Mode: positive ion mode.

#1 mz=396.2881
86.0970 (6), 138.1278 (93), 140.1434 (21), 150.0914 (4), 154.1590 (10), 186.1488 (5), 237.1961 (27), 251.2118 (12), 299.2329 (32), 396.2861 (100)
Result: Ion formula probably C21H38N3O4+. Estimated probability 0.61. Elutes at 286 s.
Peaks:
  396.2861 precursor
  299.2329 C16H31N2O3+
  251.2118 C15H27N2O+
  237.1961 C14H25N2O+
  186.1488 C10H20NO2+
  154.1590 C10H20N+
  150.0914 C9H12NO+
  140.1434 C9H18N+
  138.1278 C9H16N+
  86.0970 C5H12N+

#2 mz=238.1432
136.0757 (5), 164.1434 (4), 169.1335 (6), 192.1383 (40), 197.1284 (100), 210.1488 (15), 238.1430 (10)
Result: Ion formula probably C13H20NO3+. Another ion of the same compound would help confirm this. Some main peaks are unassigned, so the spectrum may be mixed. Elutes at 287 s.

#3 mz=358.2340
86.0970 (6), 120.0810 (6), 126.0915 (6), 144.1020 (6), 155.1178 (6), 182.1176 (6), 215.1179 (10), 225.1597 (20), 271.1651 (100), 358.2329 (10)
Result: Ion formula probably C17H32N3O5+. Estimated probability 0.86. Elutes at 288 s.
Peaks:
  358.2329 precursor
  271.1651 C13H23N2O4+
  225.1597 C12H21N2O2+
  182.1176 C10H16NO2+
  155.1178 C8H15N2O+
  144.1020 C7H14NO2+
  126.0915 C7H12NO+
  120.0810 C8H10N+
  86.0970 C5H12N+

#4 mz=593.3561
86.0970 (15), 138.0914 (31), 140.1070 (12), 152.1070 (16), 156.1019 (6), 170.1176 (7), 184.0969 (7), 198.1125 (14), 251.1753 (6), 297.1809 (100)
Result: Possibly a dimer of the ion at 297.1809. By mass alone: 156.1019 C8H14NO2+, 152.1070 C9H14NO+, 140.1070 C8H14NO+, 138.0914 C8H12NO+, 86.0970 C5H12N+. Elutes at 289 s.

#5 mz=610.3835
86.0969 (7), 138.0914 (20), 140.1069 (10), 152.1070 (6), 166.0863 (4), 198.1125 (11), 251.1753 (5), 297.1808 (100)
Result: By mass alone: 152.1070 C9H14NO+, 140.1069 C8H14NO+, 138.0914 C8H12NO+, 86.0969 C5H12N+. Elutes at 290 s.

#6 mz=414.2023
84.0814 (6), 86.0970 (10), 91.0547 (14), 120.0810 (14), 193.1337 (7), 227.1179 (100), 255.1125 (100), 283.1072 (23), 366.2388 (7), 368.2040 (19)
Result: C22H28N3O5+; most likely C22H27N3O5 as [M+H]+. No structure assigned. Estimated probability 0.74. Elutes at 290 s.
Peaks:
  283.1072 C16H15N2O3+
  255.1125 C15H15N2O2+
  227.1179 C14H15N2O+
  193.1337 C11H17N2O+
  120.0810 C8H10N+
  91.0547 C7H7+
  86.0970 C5H12N+
  84.0814 C5H10N+

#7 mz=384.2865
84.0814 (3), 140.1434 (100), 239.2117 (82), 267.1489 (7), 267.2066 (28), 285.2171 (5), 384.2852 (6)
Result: Candidate ion formulas, none certain: C20H38N3O4+ 0.30. By mass alone: 140.1434 C9H18N+. Elutes at 291 s.

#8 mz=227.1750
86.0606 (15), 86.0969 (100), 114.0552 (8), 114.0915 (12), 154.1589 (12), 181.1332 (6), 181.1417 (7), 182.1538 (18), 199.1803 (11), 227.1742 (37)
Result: C12H23N2O2+; most likely C12H22N2O2 as [M+H]+. No structure assigned. Estimated probability 0.76. Elutes at 291 s.
Peaks:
  227.1742 precursor
  199.1803 C11H23N2O+
  182.1538 C11H20NO+
  181.1332 C10H17N2O+
  154.1589 C10H20N+
  114.0915 C6H12NO+
  114.0552 C5H8NO2+
  86.0969 C5H12N+
  86.0606 C4H8NO+
Ranked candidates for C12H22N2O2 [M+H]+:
  Cyclo(L-leucyl-leucyl), CC(C)CC1NC(=O)C(CC(C)C)NC1=O, p=0.42
  Cyclo-(Leu-Ile), CCC(C)C1N=C(O)C(CC(C)C)N=C1O, p=0.10
  cyclo(L-isoleucyl-isoleucyl), CCC(C)C1NC(=O)C(C(C)CC)NC1=O, p=0.06
  other, p=0.42

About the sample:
Mass spectrometer: Q Exactive
Extract: PPL SPE, not acidified
Run type: medium control
Medium: iron-supplemented medium
Data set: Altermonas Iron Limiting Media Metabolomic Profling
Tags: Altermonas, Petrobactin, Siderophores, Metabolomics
